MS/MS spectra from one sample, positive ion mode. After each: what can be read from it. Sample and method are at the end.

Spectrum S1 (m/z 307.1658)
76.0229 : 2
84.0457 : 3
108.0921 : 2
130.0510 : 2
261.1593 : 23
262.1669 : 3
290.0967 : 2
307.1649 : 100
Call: Ion formula probably C16H23N2O4+. This scan alone may not settle the call. Retention 49 s.

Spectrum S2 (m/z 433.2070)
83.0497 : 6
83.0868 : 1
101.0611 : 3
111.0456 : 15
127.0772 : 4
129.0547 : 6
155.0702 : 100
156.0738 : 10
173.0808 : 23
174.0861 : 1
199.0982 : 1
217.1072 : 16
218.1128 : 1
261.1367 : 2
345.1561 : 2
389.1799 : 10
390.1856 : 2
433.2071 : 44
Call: Tentatively 1,4,7,14,17,20-hexaoxacyclohexacosane-8,13,21,26-tetrone, O=C1CCCCC(=O)OCCOCCOC(=O)CCCCC(=O)OCCOCCO1 (C20H32O10, [M+H]+). Likely class: Carboxylic acids and derivatives. Confidence 0.67. Retention 53 s.
Peak assignments: 83.0497 C5H7O+; 129.0547 C6H9O3+; 155.0702 C8H11O3+; 173.0808 C8H13O4+; 217.1072 C10H17O5+; 433.2071 C20H33O10+ (precursor)
Chance of each structure for C20H32O10 [M+H]+: 1,4,7,14,17,20-hexaoxacyclohexacosane-8,13,21,26-tetrone, O=C1CCCCC(=O)OCCOCCOC(=O)CCCCC(=O)OCCOCCO1, p=0.67; not listed, p=0.33

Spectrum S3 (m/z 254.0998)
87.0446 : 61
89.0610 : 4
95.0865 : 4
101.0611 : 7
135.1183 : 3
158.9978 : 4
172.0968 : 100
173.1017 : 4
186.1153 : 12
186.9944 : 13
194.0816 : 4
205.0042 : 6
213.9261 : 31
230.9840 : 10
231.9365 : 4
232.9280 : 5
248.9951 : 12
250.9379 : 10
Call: Likely formula C10H17NO5 ([M+Na]+, ion C10H17NNaO5+). Confidence 0.75. Retention 53 s.
Peak assignments: 87.0446 C4H7O2+ loss of C6H10NNaO3; 172.0968 C8H14NO3+ loss of C2H3NaO2
Chance of each structure for C10H17NO5 [M+Na]+: 2-[acetyl(2-acetyloxyethyl)amino]ethyl acetate, CC(=O)OCCN(CCOC(C)=O)C(C)=O, p=0.45; not listed, p=0.55

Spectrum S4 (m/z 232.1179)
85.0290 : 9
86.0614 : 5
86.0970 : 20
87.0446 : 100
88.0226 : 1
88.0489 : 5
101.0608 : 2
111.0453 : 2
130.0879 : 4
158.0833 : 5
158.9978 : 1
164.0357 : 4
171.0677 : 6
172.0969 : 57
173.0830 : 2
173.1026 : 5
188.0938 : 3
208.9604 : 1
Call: Tentatively 2-[acetyl(2-acetyloxyethyl)amino]ethyl acetate, CC(=O)OCCN(CCOC(C)=O)C(C)=O (C10H17NO5, [M+H]+). Likely class: Carboxylic acids and derivatives. Confidence 0.50. Retention 50 s.
Peak assignments: 85.0290 C4H5O2+ loss of C6H13NO3; 86.0970 C5H12N+ loss of C5H6O5; 87.0446 C4H7O2+ loss of C6H11NO3; 172.0969 C8H14NO3+ loss of C2H4O2
Chance of each structure for C10H17NO5 [M+H]+: 2-[acetyl(2-acetyloxyethyl)amino]ethyl acetate, CC(=O)OCCN(CCOC(C)=O)C(C)=O, p=0.50; not listed, p=0.50

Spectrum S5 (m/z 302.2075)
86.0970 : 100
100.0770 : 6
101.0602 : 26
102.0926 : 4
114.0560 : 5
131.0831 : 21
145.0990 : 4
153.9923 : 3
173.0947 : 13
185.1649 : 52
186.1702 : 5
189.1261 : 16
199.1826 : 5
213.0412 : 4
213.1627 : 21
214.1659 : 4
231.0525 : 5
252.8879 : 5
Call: Ion formula probably C14H28N3O4+. This spectrum alone may not be enough to confirm it. Confidence 0.64. Retention 53 s.
Peak assignments: 86.0970 C5H12N+; 100.0770 C5H10NO+; 101.0602 C5H9O2+; 102.0926 C5H12NO+; 114.0560 C5H8NO2+ loss of C9H20N2O2; 185.1649 C10H21N2O+ loss of C4H7NO3; 189.1261 C11H15N3+•

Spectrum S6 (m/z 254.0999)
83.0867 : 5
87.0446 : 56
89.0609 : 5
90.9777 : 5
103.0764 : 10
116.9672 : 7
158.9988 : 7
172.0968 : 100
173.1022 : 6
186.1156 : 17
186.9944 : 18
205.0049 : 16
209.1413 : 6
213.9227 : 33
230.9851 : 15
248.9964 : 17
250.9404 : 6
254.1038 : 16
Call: Likely formula C10H17NO5 ([M+Na]+, ion C10H17NNaO5+). Confidence 0.74. Retention 48 s.
Peak assignments: 83.0867 C6H11+ loss of C4H6NNaO5; 87.0446 C4H7O2+ loss of C6H10NNaO3; 89.0609 C4H9O2+ loss of C6H8NNaO3; 103.0764 C5H11O2+ loss of C5H6NNaO3; 172.0968 C8H14NO3+ loss of C2H3NaO2
Chance of each structure for C10H17NO5 [M+Na]+: 2-[acetyl(2-acetyloxyethyl)amino]ethyl acetate, CC(=O)OCCN(CCOC(C)=O)C(C)=O, p=0.45; not listed, p=0.55

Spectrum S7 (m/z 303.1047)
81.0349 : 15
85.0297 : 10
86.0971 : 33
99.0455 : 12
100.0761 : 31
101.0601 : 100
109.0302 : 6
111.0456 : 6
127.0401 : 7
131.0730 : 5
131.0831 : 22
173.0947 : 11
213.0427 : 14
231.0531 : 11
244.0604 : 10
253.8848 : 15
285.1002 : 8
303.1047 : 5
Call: Low-mass fragments fit 101.0601 C5H9O2+, 100.0761 C5H10NO+, 86.0971 C5H12N+. Commonly read as 86.0971 (leucine or isoleucine immonium), though other structures fit. Retention 47 s.

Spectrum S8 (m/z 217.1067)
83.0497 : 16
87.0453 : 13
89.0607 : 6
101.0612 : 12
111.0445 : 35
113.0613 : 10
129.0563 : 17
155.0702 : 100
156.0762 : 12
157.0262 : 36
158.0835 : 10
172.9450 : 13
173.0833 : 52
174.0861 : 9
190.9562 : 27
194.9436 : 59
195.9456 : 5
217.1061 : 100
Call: Low-mass fragments fit 111.0445 C6H7O2+, 83.0497 C5H7O+. Retention 53 s.

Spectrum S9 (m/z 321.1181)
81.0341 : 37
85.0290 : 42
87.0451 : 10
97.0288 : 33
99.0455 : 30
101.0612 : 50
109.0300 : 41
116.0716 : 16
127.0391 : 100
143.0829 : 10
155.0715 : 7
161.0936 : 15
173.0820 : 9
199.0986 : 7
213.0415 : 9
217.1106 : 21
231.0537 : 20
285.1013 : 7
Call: Ion formula probably C13H21O9+. This ion alone may not settle the call. Confidence 0.87. Retention 50 s.
Peak assignments: 81.0341 C5H5O+; 85.0290 C4H5O2+; 87.0451 C4H7O2+; 97.0288 C5H5O2+; 127.0391 C6H7O3+ loss of C7H14O6; 155.0715 C8H11O3+ loss of C5H10O6; 173.0820 C8H13O4+ loss of C5H8O5

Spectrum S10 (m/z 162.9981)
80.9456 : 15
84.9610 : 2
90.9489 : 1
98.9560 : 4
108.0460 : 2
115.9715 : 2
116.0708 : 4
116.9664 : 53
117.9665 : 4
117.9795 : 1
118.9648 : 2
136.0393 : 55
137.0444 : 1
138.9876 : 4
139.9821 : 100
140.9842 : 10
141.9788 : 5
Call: Likely inorganic or metal-containing ion. Confidence 0.80. Retention 48 s.

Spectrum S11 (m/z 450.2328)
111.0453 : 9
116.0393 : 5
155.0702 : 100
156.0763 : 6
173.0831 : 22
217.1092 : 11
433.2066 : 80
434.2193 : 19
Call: Ion formula probably C20H36NO10+. Likely class: Carboxylic acids and derivatives. This scan alone may not settle the call. Confidence 0.86. Retention 52 s.
Peak assignments: 111.0453 C6H7O2+; 155.0702 C8H11O3+; 173.0831 C11H11NO+•; 433.2066 C20H33O10+ loss of NH3

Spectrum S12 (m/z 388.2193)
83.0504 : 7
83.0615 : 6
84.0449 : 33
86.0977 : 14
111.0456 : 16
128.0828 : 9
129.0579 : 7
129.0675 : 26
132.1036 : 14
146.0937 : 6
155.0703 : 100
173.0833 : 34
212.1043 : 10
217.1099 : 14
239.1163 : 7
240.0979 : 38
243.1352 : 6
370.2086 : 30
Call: Likely formula C16H29N5O6 ([M+H]+, ion C16H30N5O6+). This scan alone may not settle the call. Confidence 0.90. Retention 49 s.
Peak assignments: 83.0615 C4H7N2+; 84.0449 C4H6NO+; 128.0828 C5H10N3O+; 146.0937 C5H12N3O2+; 155.0703 C8H11O3+; 173.0833 C9H9N4+; 212.1043 C9H14N3O3+ loss of C7H16N2O3; 217.1099 C13H15NO2+•; 240.0979 C10H14N3O4+ loss of C6H16N2O2; 243.1352 C11H19N2O4+ loss of C5H11N3O2; 370.2086 C16H28N5O5+ loss of H2O
Chance of each structure for C16H29N5O6 [M+H]+: Gln-Gln-Leu, CC(C)CC(NC(=O)C(CCC(N)=O)NC(=O)C(N)CCC(N)=O)C(=O)O, p=0.23; Gln-Gln-Ile, CCC(C)C(NC(=O)C(CCC(N)=O)NC(=O)C(N)CCC(N)=O)C(=O)O, p=0.13; not listed, p=0.64

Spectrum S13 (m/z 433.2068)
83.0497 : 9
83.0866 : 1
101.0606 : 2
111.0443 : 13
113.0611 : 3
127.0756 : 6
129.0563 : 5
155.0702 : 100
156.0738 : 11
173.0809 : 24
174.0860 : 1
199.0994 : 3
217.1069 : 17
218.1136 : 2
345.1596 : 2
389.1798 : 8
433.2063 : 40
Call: Tentatively 1,4,7,14,17,20-hexaoxacyclohexacosane-8,13,21,26-tetrone, O=C1CCCCC(=O)OCCOCCOC(=O)CCCCC(=O)OCCOCCO1 (C20H32O10, [M+H]+). Confidence 0.67. Retention 47 s.
Peak assignments: 83.0497 C5H7O+; 111.0443 C6H7O2+; 127.0756 C7H11O2+; 155.0702 C8H11O3+; 173.0809 C8H13O4+; 217.1069 C10H17O5+; 433.2063 C20H33O10+ (precursor)
Chance of each structure for C20H32O10 [M+H]+: 1,4,7,14,17,20-hexaoxacyclohexacosane-8,13,21,26-tetrone, O=C1CCCCC(=O)OCCOCCOC(=O)CCCCC(=O)OCCOCCO1, p=0.67; not listed, p=0.33

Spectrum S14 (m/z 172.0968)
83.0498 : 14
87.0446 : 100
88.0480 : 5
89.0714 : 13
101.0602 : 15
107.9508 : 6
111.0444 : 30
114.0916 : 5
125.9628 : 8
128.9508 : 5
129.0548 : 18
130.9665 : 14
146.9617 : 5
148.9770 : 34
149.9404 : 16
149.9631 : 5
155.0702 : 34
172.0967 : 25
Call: Ion formula probably C8H14NO3+. Possibly formed in the source. Confidence 0.80. Retention 48 s.
Peak assignments: 83.0498 C5H7O+ loss of C3H7NO2; 87.0446 C4H7O2+ loss of C4H7NO; 101.0602 C5H9O2+ loss of C3H5NO; 111.0444 C6H7O2+ loss of C2H7NO; 114.0916 C6H12NO+ loss of C2H2O2; 129.0548 C6H9O3+ loss of C2H5N; 155.0702 C8H11O3+ loss of NH3; 172.0967 C8H14NO3+ (precursor)

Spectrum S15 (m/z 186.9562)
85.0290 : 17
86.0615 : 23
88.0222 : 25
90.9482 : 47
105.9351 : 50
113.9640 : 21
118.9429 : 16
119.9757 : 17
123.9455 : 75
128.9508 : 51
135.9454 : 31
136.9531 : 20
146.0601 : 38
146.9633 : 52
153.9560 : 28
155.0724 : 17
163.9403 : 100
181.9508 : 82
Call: Likely inorganic or metal-containing ion. Confidence 0.80. Retention 52 s.

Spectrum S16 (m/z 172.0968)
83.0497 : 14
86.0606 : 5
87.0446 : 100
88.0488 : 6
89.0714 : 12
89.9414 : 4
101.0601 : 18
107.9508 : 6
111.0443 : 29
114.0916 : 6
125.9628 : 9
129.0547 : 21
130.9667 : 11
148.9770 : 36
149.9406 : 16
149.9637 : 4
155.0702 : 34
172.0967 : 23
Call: Ion formula probably C8H14NO3+. Possibly formed in the source. Confidence 0.80. Retention 54 s.
Peak assignments: 83.0497 C5H7O+ loss of C3H7NO2; 86.0606 C4H8NO+ loss of C4H6O2; 87.0446 C4H7O2+ loss of C4H7NO; 101.0601 C5H9O2+ loss of C3H5NO; 111.0443 C6H7O2+ loss of C2H7NO; 114.0916 C6H12NO+ loss of C2H2O2; 129.0547 C6H9O3+ loss of C2H5N; 155.0702 C8H11O3+ loss of NH3; 172.0967 C8H14NO3+ (precursor)

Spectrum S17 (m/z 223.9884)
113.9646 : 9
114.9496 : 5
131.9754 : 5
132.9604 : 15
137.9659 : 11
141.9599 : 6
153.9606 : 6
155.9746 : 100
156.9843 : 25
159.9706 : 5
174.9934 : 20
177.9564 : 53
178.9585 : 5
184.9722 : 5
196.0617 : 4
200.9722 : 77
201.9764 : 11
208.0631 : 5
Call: Likely inorganic or metal-containing ion. Confidence 0.80. Retention 49 s.

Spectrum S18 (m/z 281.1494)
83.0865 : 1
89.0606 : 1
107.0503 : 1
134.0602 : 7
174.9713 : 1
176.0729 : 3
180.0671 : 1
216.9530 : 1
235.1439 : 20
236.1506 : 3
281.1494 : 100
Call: Ion formula probably C14H21N2O4+. Likely class: Carboxylic acids and derivatives. Confidence 0.90. Retention 51 s.
Peak assignments: 107.0503 C7H7O+ loss of C7H14N2O3; 134.0602 C8H8NO+ loss of C6H13NO3; 235.1439 C13H19N2O2+ loss of CH2O2; 281.1494 C14H21N2O4+ (precursor)
Chance of each structure for C14H20N2O4 [M+H]+: CCC(C)C(N=Cc1c(CO)cnc(C)c1O)C(=O)O, p=0.17; Val-Tyr, CC(C)C(N)C(=O)NC(Cc1ccc(O)cc1)C(=O)O, p=0.03; not listed, p=0.80

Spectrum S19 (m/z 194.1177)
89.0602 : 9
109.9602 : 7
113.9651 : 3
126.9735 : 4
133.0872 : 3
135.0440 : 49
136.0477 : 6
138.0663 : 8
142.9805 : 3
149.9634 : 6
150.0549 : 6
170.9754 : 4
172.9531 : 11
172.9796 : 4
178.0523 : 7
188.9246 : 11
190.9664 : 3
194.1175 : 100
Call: Likely formula C11H15NO2 ([M+H]+, ion C11H16NO2+). Confidence 0.82. Retention 49 s.
Peak assignments: 135.0440 C8H7O2+ loss of C3H9N; 150.0549 C8H8NO2+ loss of C3H8; 194.1175 C11H16NO2+ (precursor)
Chance of each structure for C11H15NO2 [M+H]+: 1,3-Benzodioxolylbutanamine, CCC(N)Cc1ccc2c(c1)OCO2, p=0.09; CC(N)CCc1ccc2cc1OCO2, p=0.04; not listed, p=0.87

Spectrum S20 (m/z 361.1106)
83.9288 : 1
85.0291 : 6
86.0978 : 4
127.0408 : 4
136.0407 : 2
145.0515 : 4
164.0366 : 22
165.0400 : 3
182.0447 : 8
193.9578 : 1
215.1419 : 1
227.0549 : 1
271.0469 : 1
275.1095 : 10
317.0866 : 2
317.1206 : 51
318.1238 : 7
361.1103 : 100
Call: Likely formula C13H22O10 ([M+Na]+, ion C13H22NaO10+). Confidence 0.81. Retention 47 s.
Peak assignments: 85.0291 C4H5O2+; 317.1206 C12H22NaO8+ loss of CO2; 361.1103 C13H22NaO10+ (precursor)
Chance of each structure for C13H22O10 [M+Na]+: CC(O)C(C)OC1OC(COC(=O)CC(=O)O)C(O)C(O)C1O (in silico), p=0.14; not listed, p=0.86

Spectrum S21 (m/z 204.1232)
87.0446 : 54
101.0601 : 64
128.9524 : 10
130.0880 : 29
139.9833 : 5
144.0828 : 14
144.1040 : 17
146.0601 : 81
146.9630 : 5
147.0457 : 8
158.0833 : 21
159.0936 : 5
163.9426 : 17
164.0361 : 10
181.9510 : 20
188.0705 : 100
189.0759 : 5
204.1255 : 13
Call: Ion formula probably C9H18NO4+. Much of the strong signal is not assigned to this ion. Retention 55 s.

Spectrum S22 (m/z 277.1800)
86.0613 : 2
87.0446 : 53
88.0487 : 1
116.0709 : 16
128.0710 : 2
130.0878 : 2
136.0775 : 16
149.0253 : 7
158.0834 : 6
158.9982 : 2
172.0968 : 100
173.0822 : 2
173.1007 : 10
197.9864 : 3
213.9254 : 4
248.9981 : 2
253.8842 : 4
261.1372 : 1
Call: Low-mass fragments fit 87.0446 C4H7O2+. Retention 49 s.

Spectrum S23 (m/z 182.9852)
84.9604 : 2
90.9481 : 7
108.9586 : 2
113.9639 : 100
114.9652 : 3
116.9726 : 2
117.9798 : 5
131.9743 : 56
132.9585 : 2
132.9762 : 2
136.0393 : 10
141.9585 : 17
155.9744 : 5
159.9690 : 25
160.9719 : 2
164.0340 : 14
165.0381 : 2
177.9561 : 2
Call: Likely inorganic or metal-containing ion. Confidence 0.80. Retention 51 s.

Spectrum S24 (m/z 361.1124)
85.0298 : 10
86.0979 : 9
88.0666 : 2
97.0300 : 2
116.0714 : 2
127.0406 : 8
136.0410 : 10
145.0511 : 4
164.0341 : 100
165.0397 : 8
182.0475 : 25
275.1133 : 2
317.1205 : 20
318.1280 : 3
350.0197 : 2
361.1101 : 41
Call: Ion formula probably C15H21O10+. This spectrum alone may not be enough to confirm it. Much of the strong signal is not assigned to this ion. Retention 53 s.

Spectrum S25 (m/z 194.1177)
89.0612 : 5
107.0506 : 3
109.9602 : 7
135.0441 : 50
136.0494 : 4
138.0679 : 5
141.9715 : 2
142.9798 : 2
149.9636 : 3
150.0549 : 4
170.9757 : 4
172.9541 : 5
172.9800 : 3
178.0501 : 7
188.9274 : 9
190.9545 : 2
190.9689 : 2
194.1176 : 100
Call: The ion is C11H16NO2+. This scan alone may not settle the call. Confidence 0.96. Retention 54 s.
Peak assignments: 135.0441 C8H7O2+ loss of C3H9N; 138.0679 C8H10O2+•; 150.0549 C8H8NO2+ loss of C3H8; 194.1176 C11H16NO2+ (precursor)

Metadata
Sample origin: Zea mays
MS platform: Q-Exactive
Method: Q-Exactive LC-MS/MS
Title: 3D-Maize I
Tags: Maize, Metabolomics, LC-MS/MS
Accession: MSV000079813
